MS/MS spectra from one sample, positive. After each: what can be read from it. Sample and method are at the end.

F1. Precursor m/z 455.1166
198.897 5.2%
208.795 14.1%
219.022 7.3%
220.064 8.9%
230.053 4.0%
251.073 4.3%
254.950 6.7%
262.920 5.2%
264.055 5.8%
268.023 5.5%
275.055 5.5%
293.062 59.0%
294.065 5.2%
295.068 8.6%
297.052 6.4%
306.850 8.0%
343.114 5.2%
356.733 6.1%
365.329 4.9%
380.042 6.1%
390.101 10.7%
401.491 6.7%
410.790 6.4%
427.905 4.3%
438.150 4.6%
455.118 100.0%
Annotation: Ion formula probably C18H24NaO12+. Elutes at 169 s.

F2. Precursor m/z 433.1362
123.054 7.7%
127.039 100.0% [C6H7O3+]
138.056 9.1%
142.031 5.9%
173.087 7.0%
184.074 9.1%
202.056 4.9%
207.046 11.5%
208.058 8.4%
224.926 6.3%
229.066 8.7% [C17H9O+]
231.215 10.5%
271.081 58.9% [C12H15O7+ (C6H10O5 lost)]
281.022 9.8%
289.025 4.2%
303.019 4.9%
305.094 7.0%
337.113 13.6% [C13H21O10+ (C5H4O2 lost)]
360.051 6.3%
403.223 7.0%
431.015 6.6%
Annotation: Ion C18H25O12+, likely [M+H]+ of C18H24O12; structure open. A better scan would help confirm this. Elutes at 154 s.

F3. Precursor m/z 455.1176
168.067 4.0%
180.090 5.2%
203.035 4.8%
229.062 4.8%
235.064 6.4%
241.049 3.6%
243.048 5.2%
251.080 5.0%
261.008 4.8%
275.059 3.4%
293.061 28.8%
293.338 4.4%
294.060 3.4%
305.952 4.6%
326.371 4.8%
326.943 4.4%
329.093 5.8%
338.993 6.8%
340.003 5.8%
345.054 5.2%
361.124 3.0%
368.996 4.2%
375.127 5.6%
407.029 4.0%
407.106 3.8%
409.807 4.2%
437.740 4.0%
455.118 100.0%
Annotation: Ion formula probably C18H24NaO12+. A better scan would help confirm this. Elutes at 172 s.

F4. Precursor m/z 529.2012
144.079 23.5%
145.056 9.9%
168.080 7.5%
170.047 7.8%
170.093 10.7%
181.007 7.8%
188.070 26.5% [C11H10NO2+]
205.101 13.4% [C16H13+]
212.069 9.0%
227.106 8.3% [C15H15O2+]
229.097 63.1% [C13H13N2O2+]
229.153 9.0%
251.078 9.2%
258.116 10.4% [C18H14N2+•]
271.072 8.0% [C14H11N2O4+]
296.102 8.5%
314.100 9.0%
332.108 9.0%
349.150 27.2% [C15H25O9+ (C8H8N2O3 lost)]
403.126 7.5% [C17H23O11+ (C6H10N2O lost)]
417.165 7.8% [C21H25N2O7+ (C2H8O5 lost)]
480.121 8.0%
486.252 9.9%
494.156 9.5%
511.195 100.0% [C23H31N2O11+ (H2O lost)]
526.213 14.6%
527.130 9.5%
529.202 42.5% [precursor]
Annotation: Ion C23H33N2O12+, likely [M+H]+ of C23H32N2O12; structure open. A better scan would help confirm this. Elutes at 178 s.

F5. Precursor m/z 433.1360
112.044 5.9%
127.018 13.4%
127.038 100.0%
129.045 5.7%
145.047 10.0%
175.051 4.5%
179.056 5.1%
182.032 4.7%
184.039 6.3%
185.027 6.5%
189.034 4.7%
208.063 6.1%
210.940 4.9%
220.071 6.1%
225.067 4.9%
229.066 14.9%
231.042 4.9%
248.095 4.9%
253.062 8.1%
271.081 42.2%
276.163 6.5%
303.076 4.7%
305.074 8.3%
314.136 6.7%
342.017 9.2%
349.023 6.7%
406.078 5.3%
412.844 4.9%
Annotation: Ion C18H25O12+, likely [M+H]+ of C18H24O12; structure open. Elutes at 175 s.

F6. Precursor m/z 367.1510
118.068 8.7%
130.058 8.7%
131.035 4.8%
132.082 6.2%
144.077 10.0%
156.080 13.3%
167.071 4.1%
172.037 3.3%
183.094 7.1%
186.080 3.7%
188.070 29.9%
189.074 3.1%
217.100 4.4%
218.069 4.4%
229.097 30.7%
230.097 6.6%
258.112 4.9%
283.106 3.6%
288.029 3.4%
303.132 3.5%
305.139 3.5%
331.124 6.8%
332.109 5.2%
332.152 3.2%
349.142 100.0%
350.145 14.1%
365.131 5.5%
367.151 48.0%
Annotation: Composition C17H23N2O7+; not identified further. A better scan would help confirm this. Elutes at 161 s.

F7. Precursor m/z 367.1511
130.063 14.6%
132.082 11.2%
144.083 24.3%
146.061 12.8% [C9H8NO+]
156.084 14.0%
162.972 5.6%
184.072 6.2%
188.072 53.2% [C11H10NO2+ (C6H13NO5 lost)]
196.082 4.7% [C6H14NO6+ (C11H9NO lost)]
202.087 6.0% [C12H12NO2+ (C5H11NO5 lost)]
206.098 5.6%
218.063 7.2%
229.096 38.5% [C10H15NO5+•]
249.082 5.0%
258.116 16.2%
271.109 6.2% [C15H15N2O3+ (C2H8O4 lost)]
276.122 16.0% [C15H18NO4+ (C2H5NO3 lost)]
279.078 5.7% [C16H11N2O3+ (CH12O4 lost)]
303.139 5.7%
314.103 7.9% [C17H16NO5+ (2 H2O + NH3 lost)]
331.126 12.8%
332.117 12.4%
333.114 5.7%
349.139 100.0% [C17H21N2O6+ (H2O lost)]
350.142 14.4%
365.094 5.3%
365.133 11.6%
367.149 47.8% [precursor]
Annotation: [M+H]+ of C17H22N2O7; probably 1-beta-D-Glucopyranosyl-L-tryptophan, NC(Cc1cn(C2OC(CO)C(O)C(O)C2O)c2ccccc12)C(=O)O or a near isomer. Elutes at 159 s.
Chance of each structure for C17H22N2O7 [M+H]+: 9% 1-beta-D-Glucopyranosyl-L-tryptophan, NC(Cc1cn(C2OC(CO)C(O)C(O)C2O)c2ccccc12)C(=O)O | 9% Tryptophan 2-C-mannoside, NC(Cc1c(C2OC(CO)C(O)C(O)C2O)[nH]c2ccccc12)C(=O)O | 82% not listed

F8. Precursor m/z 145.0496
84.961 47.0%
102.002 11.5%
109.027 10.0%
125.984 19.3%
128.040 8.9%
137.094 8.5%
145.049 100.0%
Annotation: Ion formula probably C6H9O4+. Elutes at 158 s.

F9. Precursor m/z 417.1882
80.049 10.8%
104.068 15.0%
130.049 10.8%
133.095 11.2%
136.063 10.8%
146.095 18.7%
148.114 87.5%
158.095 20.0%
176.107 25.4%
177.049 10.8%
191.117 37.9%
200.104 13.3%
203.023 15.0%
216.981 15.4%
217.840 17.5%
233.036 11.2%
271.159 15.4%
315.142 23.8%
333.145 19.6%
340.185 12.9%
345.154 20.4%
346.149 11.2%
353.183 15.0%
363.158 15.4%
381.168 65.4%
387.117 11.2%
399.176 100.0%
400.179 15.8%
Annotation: Precursor loses 2 H2O to 381.168, 3 H2O to 363.158. Low-mass fragments fit 130.049 C5H8NO3+, 80.049 C5H6N+. No confident formula. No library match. Elutes at 179 s.

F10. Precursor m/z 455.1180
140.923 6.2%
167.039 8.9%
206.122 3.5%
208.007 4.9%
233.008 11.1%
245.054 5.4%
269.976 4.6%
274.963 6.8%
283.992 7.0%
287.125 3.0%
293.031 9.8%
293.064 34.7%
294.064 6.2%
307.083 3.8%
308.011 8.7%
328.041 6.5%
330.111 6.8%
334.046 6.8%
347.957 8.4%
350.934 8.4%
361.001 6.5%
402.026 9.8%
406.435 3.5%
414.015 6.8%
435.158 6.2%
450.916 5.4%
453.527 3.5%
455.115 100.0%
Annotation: Ion formula probably C18H24NaO12+. A better scan would help confirm this. Elutes at 162 s.

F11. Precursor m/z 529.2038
143.074 8.8%
144.080 16.5%
145.074 8.3%
151.040 7.5% [C8H7O3+]
156.081 15.4% [C11H10N+]
165.108 8.1%
170.058 11.3% [C8H10O4+•]
183.093 10.9%
188.038 7.1%
188.073 31.7%
207.060 7.1%
218.068 7.5%
229.066 12.1%
229.097 100.0% [C13H13N2O2+]
240.931 7.1%
252.076 7.1%
258.110 11.3% [C12H18O6+•]
276.123 28.4% [C15H18NO4+]
277.125 11.3%
310.038 8.8%
332.115 32.3% [C17H18NO6+ (C6H15NO6 lost)]
349.139 28.6% [C17H21N2O6+ (C6H12O6 lost)]
487.056 12.5%
494.159 8.4%
511.132 13.0%
511.193 88.7% [C23H31N2O11+ (H2O lost)]
512.201 26.1% [C23H32N2O11+•]
529.204 63.3% [precursor]
Annotation: Ion C23H33N2O12+, likely [M+H]+ of C23H32N2O12; structure open. A better scan would help confirm this. Elutes at 180 s.
Chance of each structure for C23H32N2O12 [M+H]+: 11% NC(Cc1c[nH]c2ccccc12)C(=O)OC1C(OC2(CO)OC(CO)C(O)C2O)OC(CO)C(O)C1O | 89% not listed

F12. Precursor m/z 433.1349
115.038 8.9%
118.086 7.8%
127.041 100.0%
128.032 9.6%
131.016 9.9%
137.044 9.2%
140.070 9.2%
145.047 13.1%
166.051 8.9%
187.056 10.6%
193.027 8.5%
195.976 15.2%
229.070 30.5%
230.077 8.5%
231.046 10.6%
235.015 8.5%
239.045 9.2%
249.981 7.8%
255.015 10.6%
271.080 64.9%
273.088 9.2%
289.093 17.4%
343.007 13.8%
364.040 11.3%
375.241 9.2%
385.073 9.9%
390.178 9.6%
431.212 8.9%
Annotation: Ion C18H25O12+, likely [M+H]+ of C18H24O12; structure open. Much of the strong signal is not assigned to this ion. Elutes at 170 s.

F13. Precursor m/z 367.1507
103.038 4.4% [C4H7O3+]
118.073 4.1%
144.083 11.8%
146.057 9.7%
156.080 8.1%
167.072 3.1%
168.082 5.1% [C12H10N+ (C5H13NO7 lost)]
182.055 5.2%
188.073 23.2%
218.070 13.6% [C11H10N2O3+•]
229.096 27.5% [C10H15NO5+•]
230.104 4.5% [C10H16NO5+ (C7H7NO2 lost)]
239.027 3.1%
258.116 4.7%
269.086 3.8%
271.106 3.4%
276.128 13.2%
313.119 3.2%
314.076 3.7%
321.148 3.7%
331.125 4.6%
332.120 19.0%
333.123 3.6%
349.139 100.0% [C17H21N2O6+ (H2O lost)]
350.066 3.6%
350.138 18.6%
365.135 11.3%
367.152 73.8% [precursor]
Annotation: [M+H]+ of C17H22N2O7; probably 1-beta-D-Glucopyranosyl-L-tryptophan, NC(Cc1cn(C2OC(CO)C(O)C(O)C2O)c2ccccc12)C(=O)O or a near isomer. A better scan would help confirm this. Elutes at 160 s.
Chance of each structure for C17H22N2O7 [M+H]+: 17% 1-beta-D-Glucopyranosyl-L-tryptophan, NC(Cc1cn(C2OC(CO)C(O)C(O)C2O)c2ccccc12)C(=O)O | 10% Tryptophan 2-C-mannoside, NC(Cc1c(C2OC(CO)C(O)C(O)C2O)[nH]c2ccccc12)C(=O)O | 73% not listed

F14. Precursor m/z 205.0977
83.019 2.1%
112.027 2.8%
115.053 5.8%
118.064 8.9% [C8H8N+ (C3H5NO2 lost)]
132.057 2.0%
132.082 6.9%
142.065 3.2%
143.055 2.3%
143.073 2.2%
144.067 2.5%
146.060 30.5% [C9H8NO+ (C2H5NO lost)]
147.063 8.1%
158.054 2.0%
159.050 2.0%
159.090 12.0%
160.096 2.0%
170.057 2.6%
188.071 100.0% [C11H10NO2+ (NH3 lost)]
189.076 13.2%
205.098 27.1% [precursor]
Annotation: [M+H]+ of C11H12N2O2; best candidate, uncertain: Tryptophan, NC(Cc1c[nH]c2ccccc12)C(=O)O. Likely class: Indoles and derivatives. A better scan would help confirm this. Elutes at 143 s.
Chance of each structure for C11H12N2O2 [M+H]+: 70% Tryptophan, NC(Cc1c[nH]c2ccccc12)C(=O)O | 4% 2-(1H-indol-3-ylmethylamino)acetic acid, O=C(O)CNCc1c[nH]c2ccccc12 | 26% not listed

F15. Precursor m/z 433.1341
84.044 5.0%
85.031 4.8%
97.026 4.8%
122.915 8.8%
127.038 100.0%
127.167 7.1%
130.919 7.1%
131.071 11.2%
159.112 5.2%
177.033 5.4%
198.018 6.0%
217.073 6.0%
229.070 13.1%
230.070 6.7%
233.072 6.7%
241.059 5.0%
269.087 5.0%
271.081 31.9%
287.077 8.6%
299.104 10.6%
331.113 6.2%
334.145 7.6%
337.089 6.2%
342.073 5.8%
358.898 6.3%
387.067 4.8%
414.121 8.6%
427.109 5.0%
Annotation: Ion C18H25O12+, likely [M+H]+ of C18H24O12; structure open. Elutes at 174 s.

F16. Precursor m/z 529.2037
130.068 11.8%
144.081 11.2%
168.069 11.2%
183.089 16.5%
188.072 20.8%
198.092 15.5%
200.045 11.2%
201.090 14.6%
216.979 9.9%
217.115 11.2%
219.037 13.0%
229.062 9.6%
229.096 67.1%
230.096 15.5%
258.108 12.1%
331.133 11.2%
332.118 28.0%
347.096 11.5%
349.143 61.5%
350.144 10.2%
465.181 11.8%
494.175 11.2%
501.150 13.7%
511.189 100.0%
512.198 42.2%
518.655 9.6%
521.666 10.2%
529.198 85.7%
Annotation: Low-mass fragments fit 144.081 C10H10N+. No confident formula. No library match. Elutes at 178 s.

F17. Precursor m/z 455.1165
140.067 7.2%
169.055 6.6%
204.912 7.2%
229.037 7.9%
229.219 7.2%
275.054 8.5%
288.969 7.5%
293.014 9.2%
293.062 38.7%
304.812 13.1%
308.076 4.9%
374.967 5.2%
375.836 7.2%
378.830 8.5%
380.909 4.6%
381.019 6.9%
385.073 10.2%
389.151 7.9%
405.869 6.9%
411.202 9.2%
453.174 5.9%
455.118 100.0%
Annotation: Ion formula probably C18H24NaO12+. A better scan would help confirm this. Elutes at 160 s.

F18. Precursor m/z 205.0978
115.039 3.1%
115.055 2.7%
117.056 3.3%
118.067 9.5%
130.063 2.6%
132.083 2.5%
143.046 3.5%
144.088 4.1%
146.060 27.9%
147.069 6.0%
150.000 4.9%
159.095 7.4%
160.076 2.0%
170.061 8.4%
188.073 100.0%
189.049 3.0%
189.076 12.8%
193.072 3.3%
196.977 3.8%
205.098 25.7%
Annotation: Composition C11H13N2O2+; not identified further. A better scan would help confirm this. Elutes at 145 s.

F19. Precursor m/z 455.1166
120.077 5.7%
129.100 4.5%
152.052 5.7%
197.089 6.5%
225.095 5.2%
246.101 4.2%
248.085 6.2% [C17H12O2+•]
271.044 7.9% [C9H12NaO8+ (C9H12O4 lost)]
273.774 5.5%
283.099 6.2%
293.068 60.1% [C14H13O7+ (C4H11NaO5 lost)]
294.066 7.7%
295.088 7.2%
309.037 11.9%
318.158 11.2%
328.040 6.2% [C11H13NaO10+•]
340.067 6.0%
343.099 5.2% [C13H20NaO9+ (C5H4O3 lost)]
361.069 6.2%
364.055 6.5%
385.143 6.2%
387.238 4.2%
392.472 5.0%
438.195 7.2%
442.493 7.2%
452.166 4.7%
453.094 4.5%
455.115 100.0% [precursor]
Annotation: Ion C18H24NaO12+, likely [M+Na]+ of C18H24O12; structure open. A better scan would help confirm this. Elutes at 173 s.
Chance of each structure for C18H24O12 [M+Na]+: 16% Griselinoside, COC(=O)C1=COC(OC2OC(CO)C(O)C(O)C2O)C2C(C(=O)OC)CC(=O)C12 | 13% Asperulosidic acid, CC(=O)OCC1=CC(O)C2C(C(=O)O)=COC(OC3OC(CO)C(O)C(O)C3O)C12 | 71% not listed

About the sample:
Organism or sample type: Mus musculus
Mass spectrometer: maXis
Treatment: poly I:C, Streptococcus
Material: liver
Dataset: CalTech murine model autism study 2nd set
